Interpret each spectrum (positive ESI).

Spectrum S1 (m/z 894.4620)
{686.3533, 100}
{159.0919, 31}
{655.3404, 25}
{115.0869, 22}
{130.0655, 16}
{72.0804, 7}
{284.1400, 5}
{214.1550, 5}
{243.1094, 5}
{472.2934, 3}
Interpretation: By mass alone: 115.0869 C5H11N2O+, 72.0804 C4H10N+. tR 650 s.

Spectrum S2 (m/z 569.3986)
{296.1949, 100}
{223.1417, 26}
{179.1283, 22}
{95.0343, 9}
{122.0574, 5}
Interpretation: Best ion formula, uncertain: C26H54N6NaO6+. Confidence 0.76. tR 680 s.

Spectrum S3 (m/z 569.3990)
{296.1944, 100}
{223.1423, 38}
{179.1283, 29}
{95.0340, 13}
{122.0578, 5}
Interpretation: Best ion formula, uncertain: C26H54N6NaO6+. Confidence 0.76. tR 837 s.

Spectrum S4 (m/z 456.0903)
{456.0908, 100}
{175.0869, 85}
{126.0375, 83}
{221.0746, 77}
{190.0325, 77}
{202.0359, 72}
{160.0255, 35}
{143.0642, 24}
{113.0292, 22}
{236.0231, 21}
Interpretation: Candidate ion formulas, none certain: C18H22N3O7S2+ (score 0.15, explains 100%). tR 859 s.

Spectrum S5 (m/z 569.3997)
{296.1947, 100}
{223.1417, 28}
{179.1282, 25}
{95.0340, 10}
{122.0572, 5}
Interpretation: Best ion formula, uncertain: C26H54N6NaO6+. Confidence 0.76. tR 887 s.

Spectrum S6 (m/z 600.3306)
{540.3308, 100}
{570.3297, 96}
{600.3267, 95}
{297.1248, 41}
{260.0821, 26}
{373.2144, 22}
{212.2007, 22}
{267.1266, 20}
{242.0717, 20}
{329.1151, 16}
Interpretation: Candidate ion formulas, none certain: C30H51NO9P+ (score 0.17, explains 96%); C37H46NO6+ (score 0.10, explains 96%). tR 943 s.

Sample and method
Source: Burkholderia cenocepacia
Mass spectrometer: impact II
Preparation in this study: Cultures extracted by ethyl acetate liquid-liquid or C18 SPE; dried extracts in 80% MeOH; Kinetex C18 UHPLC, water/MeCN with formic acid, Bruker Impact II Qq-TOF, positive ESI, data-dependent MS/MS.
Study design: Three clinical Burkholderia cenocepacia strains were grown in synthetic cystic fibrosis sputum medium (SCFM2) and LB, with or without trimethoprim, and harvested at 24 and 48 h. The study compares secondary metabolite production across medium, antibiotic and strain.
This injection: time: 48 h; dose: 30 uM; strain: K56-2; extract: ethyl acetate liquid-liquid; medium: SCFM2
Dataset: Burkholderia trimethoprim SCFM2vsLB
MassIVE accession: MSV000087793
